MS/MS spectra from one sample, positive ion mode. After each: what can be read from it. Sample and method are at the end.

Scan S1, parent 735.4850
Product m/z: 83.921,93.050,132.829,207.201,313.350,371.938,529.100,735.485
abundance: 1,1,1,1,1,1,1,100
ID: Tentative composition C36H72NaO13+. Another ion of the same compound would help confirm this. Retention 18.0 min.

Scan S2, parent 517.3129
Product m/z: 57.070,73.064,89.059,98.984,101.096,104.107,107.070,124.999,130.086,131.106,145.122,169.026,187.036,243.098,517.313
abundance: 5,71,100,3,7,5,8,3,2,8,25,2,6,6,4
assignment: C4H9+,C4H9O+,C4H9O2+,-,C6H13O+,-,C4H11O3+,-,-,C7H15O2+,C8H17O2+,-,C4H12O6P+,C8H20O6P+,precursor
ID: Tentative composition C23H50O10P+. Estimated probability 0.61. Retention 18.1 min.

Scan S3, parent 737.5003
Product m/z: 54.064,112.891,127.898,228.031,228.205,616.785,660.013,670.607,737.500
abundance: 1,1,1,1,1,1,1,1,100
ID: Composition C36H74NaO13+; not identified further. Another ion of the same compound would help confirm this. Retention 17.8 min.

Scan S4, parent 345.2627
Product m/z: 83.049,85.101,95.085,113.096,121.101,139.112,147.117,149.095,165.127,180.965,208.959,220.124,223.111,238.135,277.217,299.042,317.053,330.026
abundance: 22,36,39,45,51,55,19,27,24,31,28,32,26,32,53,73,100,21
assignment: C5H7O+,C6H13+,C7H11+,C7H13O+,C9H13+,C9H15O+,C11H15+ loss of C8H22O5,C10H13O+ loss of C9H24O4,C11H17O+ loss of C8H20O4,-,-,-,-,-,-,-,-,-
ID: C19H37O5+; most likely C19H36O5 as [M+H]+. No structure assigned. Estimated probability 0.77. Retention 17.9 min.

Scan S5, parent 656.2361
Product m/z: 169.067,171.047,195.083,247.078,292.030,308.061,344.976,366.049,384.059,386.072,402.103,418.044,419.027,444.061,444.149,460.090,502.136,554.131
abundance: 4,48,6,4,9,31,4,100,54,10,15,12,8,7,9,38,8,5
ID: Tentative formulas, best first: C30H42NO13S+ (94% of fragment height). Retention 17.8 min.

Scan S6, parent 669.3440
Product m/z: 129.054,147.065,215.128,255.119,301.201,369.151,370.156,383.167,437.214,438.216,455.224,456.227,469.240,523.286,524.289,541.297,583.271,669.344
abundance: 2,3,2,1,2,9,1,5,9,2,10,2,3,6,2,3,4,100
assignment: C6H9O3+,C6H11O4+,C11H19O4+,C11H20NaO5+,C16H29O5+,C16H26NaO8+,-,C17H28NaO8+,C21H34NaO8+,-,C21H36NaO9+,-,C22H38NaO9+,C26H44NaO9+ loss of C6H10O4,-,C26H46NaO10+ loss of C6H8O3,C27H44NaO12+ loss of C5H10O,precursor
ID: C32H54NaO13+; most likely C32H54O13 as [M+Na]+. No structure assigned. Estimated probability 0.88. Retention 17.7 min.

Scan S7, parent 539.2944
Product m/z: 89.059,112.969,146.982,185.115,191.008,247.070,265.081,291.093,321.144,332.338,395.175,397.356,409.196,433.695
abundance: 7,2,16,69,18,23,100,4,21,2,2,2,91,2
assignment: C4H9O2+,-,C2H5NaO4P+,C8H18NaO3+,C4H9NaO5P+,C8H17NaO5P+,C8H19NaO6P+,-,C12H27NaO6P+,-,-,-,C16H35NaO8P+ loss of C7H14O2,-
ID: Tentative composition C23H49NaO10P+. Estimated probability 0.58. Retention 17.9 min.

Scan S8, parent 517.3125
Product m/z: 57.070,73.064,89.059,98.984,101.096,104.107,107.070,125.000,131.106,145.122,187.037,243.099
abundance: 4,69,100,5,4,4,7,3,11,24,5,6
assignment: C4H9+,C4H9O+,C4H9O2+,H4O4P+,C6H13O+,-,C4H11O3+,-,C7H15O2+,C8H17O2+,C4H12O6P+,C8H20O6P+
ID: Tentative composition C23H50O10P+. Estimated probability 0.61. Retention 18.1 min.

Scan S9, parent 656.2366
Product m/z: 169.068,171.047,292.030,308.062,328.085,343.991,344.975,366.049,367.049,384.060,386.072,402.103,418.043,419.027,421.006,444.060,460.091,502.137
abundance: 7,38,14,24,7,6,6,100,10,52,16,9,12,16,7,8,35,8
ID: Unknown. Retention 18.0 min.

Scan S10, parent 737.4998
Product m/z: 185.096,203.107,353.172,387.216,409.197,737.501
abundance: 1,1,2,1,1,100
assignment: C13H13O+,C13H15O2+,-,C23H31O5+,-,precursor
ID: Tentatively PPG (12), CC(O)COC(C)COC(C)COC(C)COC(C)COC(C)COC(C)COC(C)COC(C)COC(C)COC(C)COC(C)CO or a related isomer (C36H74O13, [M+Na]+). Another ion of the same compound would help confirm this. Estimated probability 0.61. Retention 17.6 min.

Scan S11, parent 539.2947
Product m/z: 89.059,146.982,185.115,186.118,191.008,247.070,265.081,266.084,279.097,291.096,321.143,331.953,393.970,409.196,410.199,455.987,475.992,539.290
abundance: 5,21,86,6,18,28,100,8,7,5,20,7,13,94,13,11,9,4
assignment: C4H9O2+,C2H5NaO4P+,C8H18NaO3+,-,C4H9NaO5P+,C8H17NaO5P+,C8H19NaO6P+,-,C9H21NaO6P+,C10H21NaO6P+,C12H27NaO6P+,-,-,C16H35NaO8P+ loss of C7H14O2,-,-,-,precursor
ID: Tentative composition C23H49NaO10P+. Estimated probability 0.58. Retention 18.1 min.

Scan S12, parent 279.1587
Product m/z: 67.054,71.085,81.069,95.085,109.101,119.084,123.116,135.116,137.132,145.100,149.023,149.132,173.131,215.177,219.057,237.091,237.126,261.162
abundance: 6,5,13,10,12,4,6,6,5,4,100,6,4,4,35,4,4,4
assignment: C5H7+,C5H11+,C6H9+ loss of C10H14O4,C7H11+ loss of C9H12O4,C8H13+ loss of C8H10O4,-,C9H15+ loss of C7H8O4,C10H15+ loss of C6H8O4,C10H17+ loss of C6H6O4,C11H13+ loss of C5H10O4,C8H5O3+ loss of C8H18O,C11H17+ loss of C5H6O4,-,-,-,-,-,-
ID: C16H23O4+; most likely C16H22O4 as [M+H]+. No structure assigned. Class: Benzene and substituted derivatives. Estimated probability 1.00. Retention 18.0 min.
Structure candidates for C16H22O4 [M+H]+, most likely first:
  Dibutyl phthalate, CCCCOC(=O)c1ccccc1C(=O)OCCCC 27%
  Diisobutyl phthalate, CC(C)COC(=O)c1ccccc1C(=O)OCC(C)C 7%
  Di-tert-butyl phthalate, CC(C)(C)OC(=O)c1ccccc1C(=O)OC(C)(C)C 6%
  Octyl hydrogen phthalate, CCCCCCCCOC(=O)c1ccccc1C(=O)O 4%
  none of these 56%

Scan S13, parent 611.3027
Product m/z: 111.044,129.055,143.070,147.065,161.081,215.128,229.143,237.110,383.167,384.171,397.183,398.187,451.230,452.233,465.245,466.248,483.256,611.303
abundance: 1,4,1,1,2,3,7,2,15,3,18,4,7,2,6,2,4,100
assignment: C6H7O2+,C6H9O3+,C7H11O3+,C6H11O4+,C7H13O4+,C11H19O4+,C12H21O4+,C11H18NaO4+,C17H28NaO8+,-,C18H30NaO8+,-,C22H36NaO8+ loss of C7H12O4,-,C23H38NaO8+ loss of C6H10O4,-,-,precursor
ID: C29H48NaO12+; most likely C29H48O12 as [M+Na]+. No structure assigned. Estimated probability 0.88. Retention 18.2 min.

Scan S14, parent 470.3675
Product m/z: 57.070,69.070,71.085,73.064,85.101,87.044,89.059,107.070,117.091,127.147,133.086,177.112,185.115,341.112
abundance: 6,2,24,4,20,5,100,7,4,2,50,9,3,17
assignment: C4H9+,-,C5H11+,C4H9O+,C6H13+,C4H7O2+,C4H9O2+,C4H11O3+,C6H13O2+,-,C6H13O3+,C8H17O4+,-,-
ID: Tentatively CCCCCCCCCOCCOCCOCCOCCOCCOCCOCCO or a related isomer (C23H48O8, [M+NH4]+). Class: Organooxygen compounds. Estimated probability 0.52. Retention 17.6 min.
Structure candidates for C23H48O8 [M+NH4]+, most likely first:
  CCCCCCCCCOCCOCCOCCOCCOCCOCCOCCO 41%
  CCC(C)CCCCCOCCOCCOCCOCCOCCOCCOCCO (in silico) 3%
  CC(C)CCCCCCOCCOCCOCCOCCOCCOCCOCCO (in silico) 3%
  none of these 53%

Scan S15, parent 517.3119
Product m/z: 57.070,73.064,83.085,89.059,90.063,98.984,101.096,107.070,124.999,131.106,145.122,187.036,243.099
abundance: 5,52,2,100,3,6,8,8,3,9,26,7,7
assignment: C4H9+,C4H9O+,-,C4H9O2+,-,H4O4P+,C6H13O+,C4H11O3+,-,C7H15O2+,C8H17O2+,C4H12O6P+,C8H20O6P+
ID: Tentative composition C23H50O10P+. Estimated probability 0.61. Retention 17.9 min.

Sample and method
Instrument: Q Exactive
Run details: run type: blank
Study: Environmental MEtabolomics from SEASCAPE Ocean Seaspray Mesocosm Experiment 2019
